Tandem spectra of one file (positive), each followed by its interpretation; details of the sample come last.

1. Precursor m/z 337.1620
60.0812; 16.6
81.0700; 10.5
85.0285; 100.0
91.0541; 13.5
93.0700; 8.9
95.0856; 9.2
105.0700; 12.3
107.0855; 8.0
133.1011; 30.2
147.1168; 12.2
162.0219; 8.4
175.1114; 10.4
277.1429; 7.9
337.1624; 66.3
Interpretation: C16H26NaO6+; most likely C16H26O6 as [M+Na]+. No structure assigned. Another ion of the same compound would help confirm this. Confidence 0.86. RT = 4.1 min.
Fragment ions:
- 337.1624 C16H26NaO6+ precursor
- 277.1429 C16H21O4+
- 175.1114 C12H15O+
- 147.1168 C11H15+
- 133.1011 C10H13+
- 107.0855 C8H11+
- 105.0700 C8H9+
- 95.0856 C7H11+
- 93.0700 C7H9+
- 91.0541 C7H7+
- 85.0285 C4H5O2+
- 81.0700 C6H9+

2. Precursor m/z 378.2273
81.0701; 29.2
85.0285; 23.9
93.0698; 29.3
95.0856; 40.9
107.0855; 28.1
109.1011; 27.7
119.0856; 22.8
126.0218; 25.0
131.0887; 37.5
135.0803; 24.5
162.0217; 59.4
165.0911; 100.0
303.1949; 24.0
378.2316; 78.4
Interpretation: Mass differences fit C2H5NO2 to 303.1949. By mass alone: 135.0803 C9H11O+, 119.0856 C9H11+, 109.1011 C8H13+, 107.0855 C8H11+, 95.0856 C7H11+, 93.0698 C7H9+, 85.0285 C4H5O2+, 81.0701 C6H9+. RT = 4.0 min

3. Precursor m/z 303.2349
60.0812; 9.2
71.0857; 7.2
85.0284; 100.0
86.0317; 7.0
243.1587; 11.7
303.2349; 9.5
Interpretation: By mass alone: 85.0284 C4H5O2+, 71.0857 C5H11+, 60.0812 C3H10N+. Candidate ion formulas, none certain: C17H35O2S+ (60% of fragment height). RT = 4.1 min

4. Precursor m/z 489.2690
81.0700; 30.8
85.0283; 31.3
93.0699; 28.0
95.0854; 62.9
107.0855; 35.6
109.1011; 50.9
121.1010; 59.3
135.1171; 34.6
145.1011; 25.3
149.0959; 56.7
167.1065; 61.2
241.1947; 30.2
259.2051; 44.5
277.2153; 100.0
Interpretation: C24H41O10+; most likely C24H40O10 as [M+H]+. No structure assigned. Class: Fatty Acyls. Confidence 0.79. RT = 3.9 min.
Fragment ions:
- 277.2153 C18H29O2+
- 259.2051 C18H27O+
- 241.1947 C18H25+
- 167.1065 C10H15O2+
- 149.0959 C10H13O+
- 145.1011 C11H13+
- 135.1171 C10H15+
- 121.1010 C9H13+
- 109.1011 C8H13+
- 107.0855 C8H11+
- 95.0854 C7H11+
- 93.0699 C7H9+
- 85.0283 C4H5O2+
- 81.0700 C6H9+

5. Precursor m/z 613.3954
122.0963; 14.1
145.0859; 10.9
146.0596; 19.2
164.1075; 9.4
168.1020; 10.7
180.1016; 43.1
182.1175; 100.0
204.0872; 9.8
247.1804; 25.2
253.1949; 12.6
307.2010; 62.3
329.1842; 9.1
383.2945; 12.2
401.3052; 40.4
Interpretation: Possibly a dimer of the ion at 307.2010. By mass alone: 164.1075 C10H14NO+, 145.0859 C7H13O3+, 122.0963 C8H12N+. RT = 4.1 min

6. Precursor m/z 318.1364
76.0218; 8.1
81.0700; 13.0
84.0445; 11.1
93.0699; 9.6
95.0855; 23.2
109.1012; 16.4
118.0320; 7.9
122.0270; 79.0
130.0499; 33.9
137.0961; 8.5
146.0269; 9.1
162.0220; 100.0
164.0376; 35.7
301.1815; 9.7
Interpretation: Best ion formula, uncertain: C14H24NO5S+. Confidence 0.53. RT = 4.1 min.
Fragment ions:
- 164.0376 C5H10NO3S+
- 162.0220 C5H8NO3S+
- 146.0269 C5H8NO2S+
- 137.0961 C9H13O+
- 130.0499 C5H8NO3+
- 122.0270 C3H8NO2S+
- 118.0320 C4H8NOS+
- 109.1012 C8H13+
- 95.0855 C7H11+
- 93.0699 C7H9+
- 84.0445 C4H6NO+
- 81.0700 C6H9+
- 76.0218 C2H6NS+

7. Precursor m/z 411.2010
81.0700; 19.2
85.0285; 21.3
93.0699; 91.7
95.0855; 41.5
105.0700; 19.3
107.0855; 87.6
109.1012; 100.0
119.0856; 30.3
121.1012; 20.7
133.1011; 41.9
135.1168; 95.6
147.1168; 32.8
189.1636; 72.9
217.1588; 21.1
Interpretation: Best ion formula, uncertain: C21H31O8+. Confidence 0.81. RT = 4.1 min.
Fragment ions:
- 217.1588 C15H21O+
- 189.1636 C14H21+
- 147.1168 C11H15+
- 135.1168 C10H15+
- 133.1011 C10H13+
- 121.1012 C9H13+
- 119.0856 C9H11+
- 109.1012 C8H13+
- 107.0855 C8H11+
- 105.0700 C8H9+
- 95.0855 C7H11+
- 93.0699 C7H9+
- 85.0285 C4H5O2+
- 81.0700 C6H9+

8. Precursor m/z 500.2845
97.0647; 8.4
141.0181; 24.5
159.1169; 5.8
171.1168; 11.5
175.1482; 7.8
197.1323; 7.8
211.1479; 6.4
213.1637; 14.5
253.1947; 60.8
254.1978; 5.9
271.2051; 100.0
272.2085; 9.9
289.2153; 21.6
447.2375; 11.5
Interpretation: Tentatively 11-beta-hydroxyandrosterone-3-glucuronide, CC12CC(O)C3C(CCC4CC(OC5OC(C(=O)O)C(O)C(O)C5O)CCC43C)C1CCC2=O or a related isomer (C25H38O9, [M+NH4]+). Class: Steroids and steroid derivatives. Confidence 0.51. RT = 3.8 min.
Chance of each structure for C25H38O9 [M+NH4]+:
- 0.41 11-beta-hydroxyandrosterone-3-glucuronide, CC12CC(O)C3C(CCC4CC(OC5OC(C(=O)O)C(O)C(O)C5O)CCC43C)C1CCC2=O
- 0.07 CC12CCC3C(CCC4CC(OC5OC(C(=O)O)C(O)C(O)C5O)CC(O)C43C)C1CCC2=O
- 0.52 not listed
Fragment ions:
- 447.2375 C25H35O7+
- 289.2153 C19H29O2+
- 271.2051 C19H27O+
- 253.1947 C19H25+
- 213.1637 C16H21+
- 211.1479 C16H19+
- 197.1323 C15H17+
- 175.1482 C13H19+
- 171.1168 C13H15+
- 159.1169 C12H15+
- 141.0181 C6H5O4+
- 97.0647 C6H9O+

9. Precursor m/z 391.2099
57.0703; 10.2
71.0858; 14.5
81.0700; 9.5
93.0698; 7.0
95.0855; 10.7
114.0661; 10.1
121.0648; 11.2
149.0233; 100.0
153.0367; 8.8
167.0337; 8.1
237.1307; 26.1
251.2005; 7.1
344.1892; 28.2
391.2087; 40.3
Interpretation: Best ion formula, uncertain: C20H32NaO6+. Confidence 0.53. RT = 4.1 min.
Fragment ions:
- 391.2087 C20H32NaO6+ precursor
- 251.2005 C16H27O2+
- 167.0337 C8H7O4+
- 149.0233 C8H5O3+
- 121.0648 C8H9O+
- 95.0855 C7H11+
- 93.0698 C7H9+
- 81.0700 C6H9+
- 71.0858 C5H11+
- 57.0703 C4H9+

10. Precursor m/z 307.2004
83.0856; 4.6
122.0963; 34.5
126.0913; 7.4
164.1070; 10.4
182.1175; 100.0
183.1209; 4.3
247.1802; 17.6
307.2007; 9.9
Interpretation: Best ion formula, uncertain: C17H27N2O3+. Confidence 0.51. RT = 4.1 min.
Fragment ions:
- 307.2007 C17H27N2O3+ precursor
- 247.1802 C15H23N2O+
- 182.1175 C10H16NO2+
- 164.1070 C10H14NO+
- 126.0913 C7H12NO+
- 122.0963 C8H12N+
- 83.0856 C6H11+

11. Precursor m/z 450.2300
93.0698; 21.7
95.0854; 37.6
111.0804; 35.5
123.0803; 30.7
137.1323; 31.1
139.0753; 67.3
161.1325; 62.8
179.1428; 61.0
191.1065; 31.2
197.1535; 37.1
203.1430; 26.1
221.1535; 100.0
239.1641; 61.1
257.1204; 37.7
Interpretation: C20H36NO10+; most likely C20H32O10 as [M+NH4]+. No structure assigned. Confidence 0.77. RT = 3.9 min.
Fragment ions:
- 239.1641 C14H23O3+
- 221.1535 C14H21O2+
- 203.1430 C14H19O+
- 197.1535 C12H21O2+
- 191.1065 C12H15O2+
- 179.1428 C12H19O+
- 161.1325 C12H17+
- 139.0753 C8H11O2+
- 137.1323 C10H17+
- 123.0803 C8H11O+
- 111.0804 C7H11O+
- 95.0854 C7H11+
- 93.0698 C7H9+

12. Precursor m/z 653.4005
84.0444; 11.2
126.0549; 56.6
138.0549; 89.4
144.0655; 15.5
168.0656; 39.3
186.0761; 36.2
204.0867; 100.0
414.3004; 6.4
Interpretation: Tentatively CC(=O)NC1C(OC2CCC3(C)C(C2)CC(O)C2C3CCC3(C)C(C(C)CCC(=O)NCC(=O)O)CCC23)OC(CO)C(O)C1O or a related isomer (C34H56N2O10, [M+H]+). Class: Steroids and steroid derivatives. Confidence 0.51. RT = 4.1 min.
Chance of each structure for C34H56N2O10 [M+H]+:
- 0.30 CC(=O)NC1C(OC2CC3CC(O)CCC3(C)C3CCC4(C)C(C(C)CCC(=O)NCC(=O)O)CCC4C23)OC(CO)C(O)C1O
- 0.20 CC(=O)NC1C(OC2CCC3(C)C(C2)CC(O)C2C3CCC3(C)C(C(C)CCC(=O)NCC(=O)O)CCC23)OC(CO)C(O)C1O
- 0.50 not listed
Fragment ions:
- 414.3004 C26H40NO3+
- 204.0867 C8H14NO5+
- 186.0761 C8H12NO4+
- 168.0656 C8H10NO3+
- 144.0655 C6H10NO3+
- 138.0549 C7H8NO2+
- 126.0549 C6H8NO2+
- 84.0444 C4H6NO+

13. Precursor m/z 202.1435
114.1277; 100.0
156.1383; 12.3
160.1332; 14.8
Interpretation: Likely N-Acetylaminooctanoic acid, CCCCCCC(NC(C)=O)C(=O)O (C10H19NO3, [M+H]+). Class: Carboxylic acids and derivatives. Confidence 0.73. RT = 3.8 min.
Chance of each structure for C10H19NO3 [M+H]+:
- 0.73 N-Acetylaminooctanoic acid, CCCCCCC(NC(C)=O)C(=O)O
- 0.27 not listed
Fragment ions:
- 160.1332 C8H18NO2+
- 156.1383 C9H18NO+
- 114.1277 C7H16N+

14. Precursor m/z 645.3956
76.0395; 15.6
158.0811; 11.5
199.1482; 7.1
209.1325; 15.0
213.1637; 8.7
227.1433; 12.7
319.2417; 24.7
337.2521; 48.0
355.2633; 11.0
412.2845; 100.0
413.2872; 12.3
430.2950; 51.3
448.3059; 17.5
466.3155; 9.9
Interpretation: C32H57N2O11+; most likely C32H53NO11 as [M+NH4]+. No structure assigned. RT = 4.2 min

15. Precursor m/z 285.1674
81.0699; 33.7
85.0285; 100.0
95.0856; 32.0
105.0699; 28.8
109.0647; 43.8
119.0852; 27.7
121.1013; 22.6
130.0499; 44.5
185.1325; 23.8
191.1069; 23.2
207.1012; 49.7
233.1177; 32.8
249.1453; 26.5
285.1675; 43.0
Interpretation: Best ion formula, uncertain: C15H25O5+. Confidence 0.64. RT = 3.9 min.
Fragment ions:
- 285.1675 C15H25O5+ precursor
- 233.1177 C14H17O3+
- 207.1012 C12H15O3+
- 191.1069 C12H15O2+
- 185.1325 C14H17+
- 121.1013 C9H13+
- 119.0852 C9H11+
- 109.0647 C7H9O+
- 105.0699 C8H9+
- 95.0856 C7H11+
- 85.0285 C4H5O2+
- 81.0699 C6H9+

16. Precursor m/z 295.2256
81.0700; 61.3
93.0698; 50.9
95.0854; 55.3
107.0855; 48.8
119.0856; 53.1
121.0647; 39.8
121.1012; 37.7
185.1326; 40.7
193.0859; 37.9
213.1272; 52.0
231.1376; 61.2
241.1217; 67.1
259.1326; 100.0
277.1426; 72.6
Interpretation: Best ion formula, uncertain: C18H31O3+. Confidence 0.86. RT = 3.9 min.
Fragment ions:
- 121.1012 C9H13+
- 121.0647 C8H9O+
- 119.0856 C9H11+
- 107.0855 C8H11+
- 95.0854 C7H11+
- 93.0698 C7H9+
- 81.0700 C6H9+

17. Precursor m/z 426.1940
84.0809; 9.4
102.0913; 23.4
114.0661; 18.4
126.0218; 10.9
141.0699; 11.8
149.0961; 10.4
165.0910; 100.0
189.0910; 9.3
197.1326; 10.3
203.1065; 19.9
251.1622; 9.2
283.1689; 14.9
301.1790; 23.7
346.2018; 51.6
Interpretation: C21H32NO6S+; most likely C21H31NO6S as [M+H]+. No structure assigned. Confidence 0.77. RT = 3.9 min.
Fragment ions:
- 346.2018 C20H28NO4+
- 301.1790 C19H25O3+
- 283.1689 C19H23O2+
- 203.1065 C13H15O2+
- 197.1326 C15H17+
- 189.0910 C12H13O2+
- 165.0910 C10H13O2+
- 149.0961 C10H13O+
- 141.0699 C11H9+
- 126.0218 C2H8NO3S+
- 102.0913 C5H12NO+
- 84.0809 C5H10N+

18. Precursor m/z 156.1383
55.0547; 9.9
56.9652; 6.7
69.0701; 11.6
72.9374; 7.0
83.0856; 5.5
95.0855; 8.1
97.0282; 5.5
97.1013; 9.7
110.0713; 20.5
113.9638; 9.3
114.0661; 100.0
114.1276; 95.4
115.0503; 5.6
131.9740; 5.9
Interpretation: Best ion formula, uncertain: C9H18NO+. Possibly formed in the source. RT = 3.8 min

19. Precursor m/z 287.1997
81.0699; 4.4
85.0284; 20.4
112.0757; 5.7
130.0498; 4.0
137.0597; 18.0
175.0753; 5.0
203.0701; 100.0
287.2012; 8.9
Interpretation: Best ion formula, uncertain: C19H27O2+. Much of the strong signal is not assigned to this ion. RT = 3.8 min

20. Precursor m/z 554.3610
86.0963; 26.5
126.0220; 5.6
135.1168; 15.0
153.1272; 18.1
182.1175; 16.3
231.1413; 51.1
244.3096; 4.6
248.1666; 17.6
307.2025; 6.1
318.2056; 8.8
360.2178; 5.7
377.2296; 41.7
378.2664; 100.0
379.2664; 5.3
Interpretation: By mass alone: 153.1272 C10H17O+, 135.1168 C10H15+, 86.0963 C5H12N+. RT = 4.1 min

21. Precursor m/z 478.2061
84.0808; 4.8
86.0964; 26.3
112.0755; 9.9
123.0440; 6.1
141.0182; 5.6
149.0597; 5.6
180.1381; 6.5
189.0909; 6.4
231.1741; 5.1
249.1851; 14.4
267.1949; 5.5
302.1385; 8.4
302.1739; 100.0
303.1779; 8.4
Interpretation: C24H32NO9+; most likely C24H31NO9 as [M+H]+. No structure assigned. Confidence 0.80. RT = 3.9 min.
Fragment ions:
- 302.1739 C18H24NO3+
- 302.1385 C17H20NO4+
- 267.1949 C16H27O3+
- 249.1851 C16H25O2+
- 231.1741 C16H23O+
- 189.0909 C12H13O2+
- 180.1381 C11H18NO+
- 149.0597 C9H9O2+
- 141.0182 C6H5O4+
- 123.0440 C7H7O2+
- 112.0755 C6H10NO+
- 86.0964 C5H12N+
- 84.0808 C5H10N+

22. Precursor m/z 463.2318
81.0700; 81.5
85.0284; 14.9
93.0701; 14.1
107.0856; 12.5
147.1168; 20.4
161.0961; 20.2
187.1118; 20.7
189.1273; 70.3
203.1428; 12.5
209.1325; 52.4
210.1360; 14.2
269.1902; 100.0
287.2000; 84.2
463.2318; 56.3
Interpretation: C25H35O8+; most likely C25H34O8 as [M+H]+. No structure assigned. Confidence 0.74. RT = 4.0 min.
Chance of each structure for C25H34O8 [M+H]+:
- 0.07 6-dehydrotestosterone 17-glucosiduronic acid, CC12CCC(=O)C=C1C=CC1C2CCC2(C)C(OC3OC(C(=O)O)C(O)C(O)C3O)CCC12
- 0.05 CC12CCC3C(CC=C4C=C(OC5OC(C(=O)O)C(O)C(O)C5O)CCC43C)C1CCC2=O
- 0.88 not listed
Fragment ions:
- 463.2318 C25H35O8+ precursor
- 287.2000 C19H27O2+
- 269.1902 C19H25O+
- 209.1325 C16H17+
- 203.1428 C14H19O+
- 189.1273 C13H17O+
- 187.1118 C13H15O+
- 161.0961 C11H13O+
- 147.1168 C11H15+
- 107.0856 C8H11+
- 93.0701 C7H9+
- 85.0284 C4H5O2+
- 81.0700 C6H9+

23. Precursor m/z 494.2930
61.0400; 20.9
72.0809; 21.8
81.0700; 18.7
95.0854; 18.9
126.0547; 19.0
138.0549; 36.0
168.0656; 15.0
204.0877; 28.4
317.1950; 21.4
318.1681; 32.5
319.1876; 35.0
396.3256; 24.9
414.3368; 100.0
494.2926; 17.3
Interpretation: Best ion formula, uncertain: C27H44NO5S+. Confidence 0.89. RT = 4.0 min.
Fragment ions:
- 494.2926 C27H44NO5S+ precursor
- 414.3368 C27H44NO2+
- 396.3256 C27H42NO+
- 168.0656 C8H10NO3+
- 138.0549 C7H8NO2+
- 126.0547 C6H8NO2+
- 95.0854 C7H11+
- 81.0700 C6H9+
- 72.0809 C4H10N+

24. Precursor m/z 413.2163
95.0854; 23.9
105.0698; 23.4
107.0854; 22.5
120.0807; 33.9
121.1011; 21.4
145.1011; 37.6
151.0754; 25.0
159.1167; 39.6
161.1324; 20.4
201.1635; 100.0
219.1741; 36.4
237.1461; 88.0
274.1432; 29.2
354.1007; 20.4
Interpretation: By mass alone: 161.1324 C12H17+, 159.1167 C12H15+, 145.1011 C11H13+, 121.1011 C9H13+, 120.0807 C8H10N+, 107.0854 C8H11+, 105.0698 C8H9+, 95.0854 C7H11+. RT = 4.0 min

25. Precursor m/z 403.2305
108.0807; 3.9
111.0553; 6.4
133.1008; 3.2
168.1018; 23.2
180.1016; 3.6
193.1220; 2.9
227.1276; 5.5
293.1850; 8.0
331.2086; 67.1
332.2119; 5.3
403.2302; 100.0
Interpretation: C18H36NaO8+; most likely C18H36O8 as [M+Na]+. No structure assigned. Class: Organooxygen compounds. Another ion of the same compound would help confirm this. Confidence 0.89. RT = 3.8 min.
Fragment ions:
- 403.2302 C18H36NaO8+ precursor
- 331.2086 C15H32NaO6+
- 193.1220 C12H17O2+
- 133.1008 C10H13+

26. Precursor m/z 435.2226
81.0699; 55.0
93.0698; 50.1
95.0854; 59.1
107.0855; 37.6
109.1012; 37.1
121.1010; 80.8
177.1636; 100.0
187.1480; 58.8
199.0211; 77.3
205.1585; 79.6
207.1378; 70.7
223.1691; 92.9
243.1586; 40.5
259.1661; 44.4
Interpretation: Best ion formula, uncertain: C20H35O10+. Another ion of the same compound would help confirm this. Confidence 0.64. RT = 4.0 min.
Fragment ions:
- 243.1586 C13H23O4+
- 223.1691 C14H23O2+
- 207.1378 C13H19O2+
- 205.1585 C14H21O+
- 187.1480 C14H19+
- 177.1636 C13H21+
- 121.1010 C9H13+
- 109.1012 C8H13+
- 107.0855 C8H11+
- 95.0854 C7H11+
- 93.0698 C7H9+
- 81.0699 C6H9+

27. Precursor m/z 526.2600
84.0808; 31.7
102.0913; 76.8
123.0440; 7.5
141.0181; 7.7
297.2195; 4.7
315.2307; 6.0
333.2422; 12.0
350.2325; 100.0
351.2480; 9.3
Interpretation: Best ion formula, uncertain: C24H41NNaO10+. Another ion of the same compound would help confirm this. Confidence 0.67. RT = 4.0 min.
Fragment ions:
- 350.2325 C20H32NO4+
- 333.2422 C21H33O3+
- 297.2195 C19H30NaO+
- 141.0181 C6H5O4+
- 123.0440 C7H7O2+
- 102.0913 C5H12NO+
- 84.0808 C5H10N+

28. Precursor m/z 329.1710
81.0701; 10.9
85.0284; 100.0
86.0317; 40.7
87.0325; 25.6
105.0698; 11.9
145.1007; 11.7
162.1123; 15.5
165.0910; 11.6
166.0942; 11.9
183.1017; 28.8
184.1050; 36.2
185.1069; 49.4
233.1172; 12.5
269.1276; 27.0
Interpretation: By mass alone: 162.1123 C7H16NO3+, 145.1007 C11H13+, 105.0698 C8H9+, 85.0284 C4H5O2+, 81.0701 C6H9+. RT = 4.0 min

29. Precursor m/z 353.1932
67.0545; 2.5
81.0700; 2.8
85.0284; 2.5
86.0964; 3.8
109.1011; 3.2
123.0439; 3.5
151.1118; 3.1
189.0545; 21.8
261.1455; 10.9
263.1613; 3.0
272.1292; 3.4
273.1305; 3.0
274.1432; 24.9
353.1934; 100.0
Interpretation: By mass alone: 151.1118 C10H15O+, 123.0439 C7H7O2+, 109.1011 C8H13+, 86.0964 C5H12N+, 85.0284 C4H5O2+, 81.0700 C6H9+, 67.0545 C5H7+. RT = 4.1 min

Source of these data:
Sample origin: Homo sapiens
Instrument: Q Exactive
Preparation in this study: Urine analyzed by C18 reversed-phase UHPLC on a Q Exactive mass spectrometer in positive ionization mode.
Method: C18 RP-UHPLC positive mode, Q Exactive
Clinical group: healthy
Material: urine
Title: SEED Grants - - Urine
